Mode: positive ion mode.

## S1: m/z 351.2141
strong (>30%): 138.1277 171.1380 [C10H19O2+] 351.2148 [C20H31O5+ precursor]
medium (5-30%): 58.0656 69.0702 [C5H9+] 81.0700 [C6H9+] 98.9753 105.0700 [C8H9+] 107.0856 [C8H11+] 116.9859 133.0649 [C9H9O+] 134.9963 147.1169 [C11H15+] 155.0315 177.0072 220.1308 255.1263 273.1369
weak (<5%): 57.0704 [C4H9+] 67.0545 [C5H7+] 91.0541 [C7H7+] 93.0697 [C7H9+] 97.0650 [C6H9O+] 109.1012 [C8H13+] 119.0855 [C9H11+] 121.1012 [C9H13+] 123.1169 [C9H15+] 292.1512
Call: Best ion formula, uncertain: C20H31O5+. This scan alone may not settle the call. Confidence 0.75. Observed at 310 s.

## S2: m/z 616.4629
strong (>30%): 59.0496 [C3H7O+] 117.0910 [C6H13O2+]
medium (5-30%): 57.0340 [C3H5O+] 115.0754 [C6H11O2+] 175.1329 [C9H19O3+]
weak (<5%): 99.0805 233.1749 [C12H25O4+] 447.3472
Call: [M+NH4]+ of C30H62O11, probably PPG (10), CC(O)COC(C)COC(C)COC(C)COC(C)COC(C)COC(C)COC(C)COC(C)COC(C)CO. Class: Organooxygen compounds. Confidence 0.81. Observed at 311 s.
Possible structures for C30H62O11 [M+NH4]+ (probability): PPG (10), CC(O)COC(C)COC(C)COC(C)COC(C)COC(C)COC(C)COC(C)COC(C)COC(C)CO: 81% | CC(O)COC(C)COC(C)COC(C)COC(C)COCC(C)OCC(C)OCC(C)OCC(C)OCC(C)O: 6% | other: 13%

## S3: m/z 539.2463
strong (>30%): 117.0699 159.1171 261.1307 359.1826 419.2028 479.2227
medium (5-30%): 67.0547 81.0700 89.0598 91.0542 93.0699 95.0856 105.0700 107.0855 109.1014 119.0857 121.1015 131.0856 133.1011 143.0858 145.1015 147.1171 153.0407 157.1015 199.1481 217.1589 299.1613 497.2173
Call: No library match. Tentative formulas, best first: C25H40NaO11+ (score 0.27, explains 100%). Precursor loses C6H12O6 to 359.1826. Fragments with one fitting formula: 159.1171 C12H15+, 157.1015 C12H13+, 147.1171 C11H15+, 145.1015 C11H13+, 143.0858 C11H11+, 131.0856 C10H11+, 121.1015 C9H13+, 119.0857 C9H11+, 117.0699 C9H9+, 109.1014 C8H13+, 107.0855 C8H11+, 105.0700 C8H9+, 95.0856 C7H11+, 93.0699 C7H9+, 91.0542 C7H7+, 89.0598 C4H9O2+, 81.0700 C6H9+, 67.0547 C5H7+. Observed at 313 s.

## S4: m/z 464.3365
strong (>30%): 147.1169 [C11H15+] 429.3001 [C27H41O4+]
medium (5-30%): 81.0700 [C6H9+] 105.0699 [C8H9+] 107.0855 [C8H11+] 109.1012 [C8H13+] 119.0855 [C9H11+] 165.1274 [C11H17O+] 286.1921 393.2788 [C27H37O2+] 411.2896 [C27H39O3+] 430.3035
weak (<5%): 71.0494 [C4H7O+] 83.0492 91.0542 93.0699 95.0855 [C7H11+] 97.1012 121.1012 133.1012 148.1202 189.1642 207.1379 251.1791 267.1746 391.1461 395.1390 412.2934
Call: C27H46NO5+; most likely C27H42O5 as [M+NH4]+. No structure assigned. Confidence 0.79. Observed at 315 s.

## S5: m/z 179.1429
strong (>30%): 56.9653 93.0699 [C7H9+] 95.0856 [C7H11+] 174.9850 179.1430 [C12H19O+ precursor]
medium (5-30%): 55.0547 [C4H7+] 57.0340 [C3H5O+] 67.0547 [C5H7+] 69.0703 [C5H9+] 71.0495 [C4H7O+] 79.0544 [C6H7+] 81.0701 [C6H9+] 97.9914 105.0697 [C8H9+] 107.0855 [C8H11+] 109.0650 [C7H9O+] 109.1012 [C8H13+] 116.0018 119.0853 [C9H11+] 121.1012 [C9H13+] 123.0805 [C8H11O+] 133.1013 135.1169 [C10H15+] 137.0963 [C9H13O+] 137.1325 [C10H17+] 151.1479 [C11H19+] 156.9744 161.1325 [C12H17+]
Call: The ion is C12H19O+. Confidence 1.00. Observed at 316 s.

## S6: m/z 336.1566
strong (>30%): 136.0524 [C5H11ClNO+]
medium (5-30%): 123.1168 [C9H15+] 124.1121 [C8H14N+] 242.1388 [C12H20NO4+] 336.1567 [C15H27ClNO5+ precursor]
weak (<5%): 56.0499 81.0701 137.0560 162.0680
Call: Best ion formula, uncertain: C15H27ClNO5+. Confidence 0.50. Observed at 316 s.
Possible structures for C15H26ClNO5 [M+H]+ (probability): CC1(C)CC(OC(=O)CCC(=O)O)CC(C)(C)N1OCCCl (in silico): 15% | other: 85%

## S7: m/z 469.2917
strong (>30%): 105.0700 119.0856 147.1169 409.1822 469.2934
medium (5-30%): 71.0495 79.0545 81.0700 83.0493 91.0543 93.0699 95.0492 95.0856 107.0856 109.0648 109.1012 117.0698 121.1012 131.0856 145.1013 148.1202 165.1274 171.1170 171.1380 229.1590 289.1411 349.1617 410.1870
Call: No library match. No formula scored well. Fragments with one fitting formula: 171.1170 C13H15+, 147.1169 C11H15+, 145.1013 C11H13+, 131.0856 C10H11+, 121.1012 C9H13+, 119.0856 C9H11+, 117.0698 C9H9+, 109.1012 C8H13+, 109.0648 C7H9O+, 107.0856 C8H11+, 105.0700 C8H9+, 95.0856 C7H11+, 95.0492 C6H7O+, 93.0699 C7H9+, 91.0543 C7H7+, 83.0493 C5H7O+, 81.0700 C6H9+, 79.0545 C6H7+, 71.0495 C4H7O+. Observed at 317 s.

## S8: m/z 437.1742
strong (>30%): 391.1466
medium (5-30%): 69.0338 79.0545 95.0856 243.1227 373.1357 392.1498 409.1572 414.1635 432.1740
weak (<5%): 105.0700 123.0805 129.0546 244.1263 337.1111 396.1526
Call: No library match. Tentative formulas, best first: C21H29N2O6S+ (score 0.18, explains 70%). Fragments with one fitting formula: 95.0856 C7H11+, 79.0545 C6H7+, 69.0338 C4H5O+. Observed at 317 s.

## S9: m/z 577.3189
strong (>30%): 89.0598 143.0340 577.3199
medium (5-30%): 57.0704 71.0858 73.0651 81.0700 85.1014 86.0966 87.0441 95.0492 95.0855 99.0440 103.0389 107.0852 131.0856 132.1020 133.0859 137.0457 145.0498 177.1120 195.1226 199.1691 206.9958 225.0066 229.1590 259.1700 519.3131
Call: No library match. No formula scored well. Fragments with one fitting formula: 132.1020 C6H14NO2+, 131.0856 C10H11+, 107.0852 C8H11+, 103.0389 C4H7O3+, 95.0855 C7H11+, 95.0492 C6H7O+, 89.0598 C4H9O2+, 87.0441 C4H7O2+, 86.0966 C5H12N+, 85.1014 C6H13+, 81.0700 C6H9+, 73.0651 C4H9O+, 71.0858 C5H11+, 57.0704 C4H9+. Observed at 318 s.

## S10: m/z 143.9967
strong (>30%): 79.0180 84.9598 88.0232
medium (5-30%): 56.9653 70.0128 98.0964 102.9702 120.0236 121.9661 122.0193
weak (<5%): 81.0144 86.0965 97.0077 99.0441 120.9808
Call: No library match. No formula scored well. Fragments with one fitting formula: 79.0180 C5H3O+. Observed at 319 s.

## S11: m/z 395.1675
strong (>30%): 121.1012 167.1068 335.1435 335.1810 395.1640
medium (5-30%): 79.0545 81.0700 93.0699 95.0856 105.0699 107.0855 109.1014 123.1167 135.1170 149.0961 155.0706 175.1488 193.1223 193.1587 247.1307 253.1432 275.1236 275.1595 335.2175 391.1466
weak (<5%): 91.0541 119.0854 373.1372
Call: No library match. No formula scored well. Fragments with one fitting formula: 155.0706 C8H11O3+, 149.0961 C10H13O+, 135.1170 C10H15+, 123.1167 C9H15+, 121.1012 C9H13+, 119.0854 C9H11+, 109.1014 C8H13+, 107.0855 C8H11+, 105.0699 C8H9+, 95.0856 C7H11+, 93.0699 C7H9+, 91.0541 C7H7+, 81.0700 C6H9+, 79.0545 C6H7+. Observed at 319 s.

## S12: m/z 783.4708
strong (>30%): 783.4715 [C36H72NaO16+ precursor]
medium (5-30%): 67.0547 [C5H7+] 79.0544 [C6H7+] 81.0336 [C5H5O+] 81.0701 [C6H9+] 83.0493 [C5H7O+] 89.0597 [C4H9O2+] 91.0543 [C7H7+] 93.0701 [C7H9+] 95.0489 [C6H7O+] 95.0855 [C7H11+] 105.0700 [C8H9+] 107.0853 [C8H11+] 119.0858 [C9H11+] 131.0856 [C10H11+] 133.0861 133.1011
weak (<5%): 55.0548 [C4H7+] 69.0704 [C5H9+] 97.0648 [C6H9O+] 109.1012 [C8H13+] 147.1172 [C11H15+] 157.1019 [C12H13+] 159.1168 [C12H15+] 172.1413 177.1126 [C8H17O4+] 355.2676 447.3460
Call: Tentatively CCCCCCCC(=O)OCCOCCOCCOCCOCCOCCOCCOCCOCCOCCOCCOCCOCCOCCO (C36H72O16, [M+Na]+). Another ion of the same compound would help confirm this. Confidence 0.59. Observed at 319 s.

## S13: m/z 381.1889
strong (>30%): 72.0811 179.1431 [C12H19O+] 321.1671 [C16H26NaO5+] 346.2745 363.3010 381.1878 [C18H30NaO7+ precursor]
medium (5-30%): 57.0704 [C4H9+] 69.0702 [C5H9+] 81.0701 [C6H9+] 83.0856 [C6H11+] 89.0597 [C4H9O2+] 93.0699 [C7H9+] 95.0492 [C6H7O+] 95.0856 [C7H11+] 109.1012 [C8H13+] 121.1012 [C9H13+] 135.1171 [C10H15+] 151.0753 [C9H11O2+] 161.1325 [C12H17+] 163.0755 [C10H11O2+] 171.1380 [C10H19O2+] 201.1254 [C12H18NaO+] 211.1486 [C16H19+] 261.1461 [C14H22NaO3+] 275.2003 292.2266 322.1711
weak (<5%): 123.0803 [C8H11O+]
Call: C18H30NaO7+; most likely C18H30O7 as [M+Na]+. No structure assigned. This scan alone may not settle the call. Confidence 0.93. Observed at 319 s.

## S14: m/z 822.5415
strong (>30%): 171.1380 [C10H19O2+ from *CCOC(=O)CCCCCCC]
medium (5-30%): 89.0598 [C4H9O2+ from *CCOCCO] 133.0860
weak (<5%): 57.0704 [C4H9+ from *CCCC] 87.0441 [C4H7O2+] 172.1414 177.1123
Call: [M+NH4]+ of C38H76O17, probably CCCCCCCC(=O)OCCOCCOCCOCCOCCOCCOCCOCCOCCOCCOCCOCCOCCOCCOCCO. Class: Fatty Acyls. Confidence 0.73. Observed at 320 s.
Possible structures for C38H76O17 [M+NH4]+ (probability): CCCCCCCC(=O)OCCOCCOCCOCCOCCOCCOCCOCCOCCOCCOCCOCCOCCOCCOCCO: 73% | CCCCC(CC)C(=O)OCCOCCOCCOCCOCCOCCOCCOCCOCCOCCOCCOCCOCCOCCOCCO: 4% | other: 23%

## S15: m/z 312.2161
strong (>30%): 57.0704 [C4H9+] 81.0701 [C6H9+] 93.0699 [C7H9+] 95.0856 [C7H11+] 121.1012 [C9H13+] 165.0547 183.0652
medium (5-30%): 55.0547 [C4H7+] 67.0545 [C5H7+] 69.0702 [C5H9+] 79.0545 [C6H7+] 83.0492 [C5H7O+] 83.0857 [C6H11+] 105.0700 [C8H9+] 107.0856 [C8H11+] 109.1015 [C8H13+] 119.0856 [C9H11+] 123.0441 [C7H7O2+] 133.1013 135.1167 [C10H15+] 149.1328 [C11H17+] 165.1271 [C11H17O+] 193.1587 [C13H21O+] 239.1275 251.1619 [C13H24NaO3+] 252.2327 265.1232 267.1948
Call: Best ion formula, uncertain: C15H31NNaO4+. Another ion of the same compound would help confirm this. Confidence 0.63. Observed at 321 s.

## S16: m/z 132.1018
strong (>30%): 86.0966 [C5H12N+]
medium (5-30%): 69.0702 [C5H9+] 88.0232
weak (<5%): 56.9653 60.0448 79.0181 87.0998 88.0044 97.0285 99.0034 105.0699 122.0193 132.1019 [C6H14NO2+ precursor]
Call: Tentatively Leucine, CC(C)CC(N)C(=O)O or a related isomer (C6H13NO2, [M+H]+). Class: Carboxylic acids and derivatives. Confidence 0.50. Observed at 323 s.
Possible structures for C6H13NO2 [M+H]+ (probability): Leucine, CC(C)CC(N)C(=O)O: 50% | Isoleucine, CCC(C)C(N)C(=O)O: 8% | Norleucine, CCCCC(N)C(=O)O: 3% | other: 39%

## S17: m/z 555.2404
strong (>30%): 117.0699 [C9H9+] 131.0856 [C10H11+] 145.1013 [C11H13+] 173.1326 [C13H17+] 495.2195 [C23H36NaO10+] 555.2406 [C25H40NaO12+ precursor]
medium (5-30%): 67.0546 [C5H7+] 69.0702 [C5H9+] 79.0544 [C6H7+] 81.0700 [C6H9+] 91.0543 [C7H7+] 93.0699 [C7H9+] 95.0856 [C7H11+] 105.0699 [C8H9+] 107.0856 [C8H11+] 119.0856 [C9H11+] 171.1380 [C10H19O2+] 174.1359 315.1561 [C17H24NaO4+] 375.1771 [C19H28NaO6+] 435.1979 [C21H32NaO8+]
weak (<5%): 85.0649 89.0598 133.1012 191.1430 233.1532 255.1351 496.2222
Call: C25H40NaO12+; most likely C25H40O12 as [M+Na]+. No structure assigned. Another ion of the same compound would help confirm this. Confidence 0.73. Observed at 323 s.

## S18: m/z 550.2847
strong (>30%): 173.1326 [C13H17+]
medium (5-30%): 67.0546 [C5H7+] 79.0544 [C6H7+] 91.0543 [C7H7+] 93.0699 [C7H9+] 95.0856 [C7H11+] 105.0699 [C8H9+] 117.0699 [C9H9+] 119.0856 [C9H11+] 131.0856 [C10H11+] 145.1013 [C11H13+] 174.1359 233.1537 [C15H21O2+]
weak (<5%): 69.0702 81.0701 [C6H9+] 107.0855 [C8H11+]
Call: C25H44NO12+; most likely C25H40O12 as [M+NH4]+. No structure assigned. Confidence 0.79. Observed at 323 s.

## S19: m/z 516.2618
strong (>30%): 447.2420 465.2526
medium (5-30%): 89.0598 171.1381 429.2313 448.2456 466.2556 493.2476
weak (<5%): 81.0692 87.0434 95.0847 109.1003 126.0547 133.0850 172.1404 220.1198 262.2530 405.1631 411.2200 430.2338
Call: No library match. Tentative formulas, best first: C25H42NO8S+ (score 0.49, explains 87%). Fragments with one fitting formula: 171.1381 C10H19O2+, 89.0598 C4H9O2+. Observed at 324 s.

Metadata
Organism or sample type: Homo sapiens
Instrument: Q Exactive
Study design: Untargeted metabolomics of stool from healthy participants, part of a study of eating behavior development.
Sample: material: stool; extract: ethanol-water (9:1); method: C18 RP-UHPLC, Q Exactive, positive mode; clinical group: healthy
Dataset: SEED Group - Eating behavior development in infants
